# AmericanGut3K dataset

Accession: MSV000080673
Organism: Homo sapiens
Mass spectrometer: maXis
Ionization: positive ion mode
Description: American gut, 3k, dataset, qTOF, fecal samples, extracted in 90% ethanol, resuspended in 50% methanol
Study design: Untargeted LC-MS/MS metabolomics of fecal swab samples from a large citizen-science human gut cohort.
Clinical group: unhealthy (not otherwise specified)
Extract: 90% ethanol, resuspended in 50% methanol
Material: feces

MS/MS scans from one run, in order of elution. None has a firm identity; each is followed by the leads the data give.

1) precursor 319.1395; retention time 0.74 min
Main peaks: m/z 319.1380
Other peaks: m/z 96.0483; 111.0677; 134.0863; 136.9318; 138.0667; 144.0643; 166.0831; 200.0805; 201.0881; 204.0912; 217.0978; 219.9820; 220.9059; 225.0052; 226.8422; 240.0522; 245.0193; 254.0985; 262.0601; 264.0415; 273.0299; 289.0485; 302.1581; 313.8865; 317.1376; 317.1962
Tentative composition C15H19N4O4+. This scan alone may not settle the call.

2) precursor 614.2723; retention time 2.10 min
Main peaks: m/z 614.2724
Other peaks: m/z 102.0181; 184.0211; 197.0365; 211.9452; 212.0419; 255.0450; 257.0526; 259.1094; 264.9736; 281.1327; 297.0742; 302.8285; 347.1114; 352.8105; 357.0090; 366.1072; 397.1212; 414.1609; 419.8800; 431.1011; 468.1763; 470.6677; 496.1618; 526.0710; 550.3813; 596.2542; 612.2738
Small ions: 102.0181 C3H4NO3+. No confident formula. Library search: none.

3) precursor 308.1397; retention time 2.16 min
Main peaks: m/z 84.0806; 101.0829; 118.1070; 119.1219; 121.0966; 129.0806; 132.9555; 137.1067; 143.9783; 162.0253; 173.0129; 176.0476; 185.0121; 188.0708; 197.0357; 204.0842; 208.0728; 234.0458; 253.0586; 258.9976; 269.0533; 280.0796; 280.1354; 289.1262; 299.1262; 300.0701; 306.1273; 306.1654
Small ions: 137.1067 C8H13N2+, 121.0966 C4H13N2O2+, 84.0806 C5H10N+. Often a marker: 84.0806 (lysine or pipecolate immonium); isomers are possible. No confident formula. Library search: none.

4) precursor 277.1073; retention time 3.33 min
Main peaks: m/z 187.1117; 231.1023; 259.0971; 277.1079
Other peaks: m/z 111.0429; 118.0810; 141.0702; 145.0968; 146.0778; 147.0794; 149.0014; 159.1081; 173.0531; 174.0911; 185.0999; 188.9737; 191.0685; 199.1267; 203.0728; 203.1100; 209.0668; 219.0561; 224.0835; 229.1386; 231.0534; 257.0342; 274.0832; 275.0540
Likely formula C15H16O5 ([M+H]+, ion C15H17O5+). Confidence 0.73.
Annotated peaks: 111.0429 C6H7O2+; 141.0702 C11H9+; 187.1117 C13H15O+; 231.1023 C14H15O3+; 259.0971 C15H15O4+; 277.1079 C15H17O5+ precursor

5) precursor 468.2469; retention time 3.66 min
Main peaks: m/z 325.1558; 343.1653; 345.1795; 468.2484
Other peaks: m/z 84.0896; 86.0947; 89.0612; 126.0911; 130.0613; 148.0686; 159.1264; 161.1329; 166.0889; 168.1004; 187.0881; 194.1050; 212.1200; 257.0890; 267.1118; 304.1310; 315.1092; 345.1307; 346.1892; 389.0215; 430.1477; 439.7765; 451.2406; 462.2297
Small ions: 161.1329 C12H17+. No confident formula. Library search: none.

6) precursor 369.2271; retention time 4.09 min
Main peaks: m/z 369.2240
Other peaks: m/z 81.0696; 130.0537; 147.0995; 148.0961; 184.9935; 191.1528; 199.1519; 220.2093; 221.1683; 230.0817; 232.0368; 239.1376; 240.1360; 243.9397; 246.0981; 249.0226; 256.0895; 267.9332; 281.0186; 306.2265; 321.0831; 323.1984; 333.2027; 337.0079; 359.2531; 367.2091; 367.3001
Tentative composition C18H34NaO6+. Another ion of the same compound would help confirm this.

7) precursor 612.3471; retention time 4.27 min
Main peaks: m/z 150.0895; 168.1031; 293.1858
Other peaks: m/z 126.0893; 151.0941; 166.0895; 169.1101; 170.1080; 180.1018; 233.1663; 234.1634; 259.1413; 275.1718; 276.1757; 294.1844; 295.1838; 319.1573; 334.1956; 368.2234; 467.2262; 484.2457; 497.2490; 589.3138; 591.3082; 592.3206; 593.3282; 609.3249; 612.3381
Tentative composition C33H47N4O7+. The selected precursor is its M+1 isotope peak. Confidence 0.70.

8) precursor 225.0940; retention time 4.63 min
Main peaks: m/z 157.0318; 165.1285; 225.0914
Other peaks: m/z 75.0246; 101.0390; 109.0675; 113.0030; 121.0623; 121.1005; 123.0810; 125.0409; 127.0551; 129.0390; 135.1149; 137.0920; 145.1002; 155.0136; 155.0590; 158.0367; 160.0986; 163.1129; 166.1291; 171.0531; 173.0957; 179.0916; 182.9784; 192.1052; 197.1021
Neutral losses: C5H8 to 157.0318. Small ions: 145.1002 C11H13+, 123.0810 C8H11O+, 121.1005 C9H13+. No confident formula. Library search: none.

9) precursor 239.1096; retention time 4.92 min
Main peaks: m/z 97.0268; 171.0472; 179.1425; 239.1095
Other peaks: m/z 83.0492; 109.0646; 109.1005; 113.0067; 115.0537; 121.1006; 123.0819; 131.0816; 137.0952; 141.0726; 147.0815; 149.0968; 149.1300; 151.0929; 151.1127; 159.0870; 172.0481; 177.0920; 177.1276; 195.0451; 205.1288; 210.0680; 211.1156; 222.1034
Likely formula C13H18O2S ([M+H]+, ion C13H19O2S+). Confidence 0.76.
Annotated peaks: 83.0492 C5H7O+; 109.0646 C7H9O+; 109.1005 C8H13+; 115.0537 C9H7+; 121.1006 C9H13+; 137.0952 C9H13O+; 141.0726 C8H13S+; 149.0968 C10H13O+; 171.0472 C8H11O2S+; 177.1276 C12H17O+; 179.1425 C12H19O+; 211.1156 C12H19OS+; 239.1095 C13H19O2S+ precursor
Chance of each structure for C13H18O2S [M+H]+: Thiotetromycin, C=CC(C)=CC1(CC)SC(=O)C(CC)=C1O (0.32); C=CC(C)=CC1(C)SC(=O)C(CCC)=C1O (0.07); CC=CC(C)=CC1(C)SC(=O)C(CC)=C1O (in silico) (0.05); none of these (0.56)

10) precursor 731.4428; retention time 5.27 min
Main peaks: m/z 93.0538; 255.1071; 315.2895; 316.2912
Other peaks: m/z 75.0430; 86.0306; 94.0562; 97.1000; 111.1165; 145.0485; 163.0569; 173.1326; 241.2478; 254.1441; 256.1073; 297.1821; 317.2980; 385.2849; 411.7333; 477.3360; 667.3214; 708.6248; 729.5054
Small ions: 111.1165 C8H15+, 97.1000 C7H13+, 93.0538 C3H9O3+, 75.0430 C3H7O2+. No confident formula. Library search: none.

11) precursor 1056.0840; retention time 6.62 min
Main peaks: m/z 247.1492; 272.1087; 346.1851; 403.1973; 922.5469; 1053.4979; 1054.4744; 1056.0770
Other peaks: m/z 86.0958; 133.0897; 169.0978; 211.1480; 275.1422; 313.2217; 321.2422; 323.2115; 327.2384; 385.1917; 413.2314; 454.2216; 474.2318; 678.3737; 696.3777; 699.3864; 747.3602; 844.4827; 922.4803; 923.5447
Small ions: 86.0958 C5H12N+. No confident formula. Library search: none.

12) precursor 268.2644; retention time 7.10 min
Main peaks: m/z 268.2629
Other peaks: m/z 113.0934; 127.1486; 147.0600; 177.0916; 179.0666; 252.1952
Tentative composition C17H34NO+. This scan alone may not settle the call.

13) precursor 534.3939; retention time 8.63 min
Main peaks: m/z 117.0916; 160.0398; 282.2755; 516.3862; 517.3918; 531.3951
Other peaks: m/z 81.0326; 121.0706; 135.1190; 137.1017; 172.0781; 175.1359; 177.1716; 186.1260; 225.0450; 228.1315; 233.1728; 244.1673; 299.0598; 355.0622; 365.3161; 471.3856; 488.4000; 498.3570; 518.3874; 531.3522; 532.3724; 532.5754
Small ions: 117.0916 C6H13O2+. No confident formula. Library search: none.
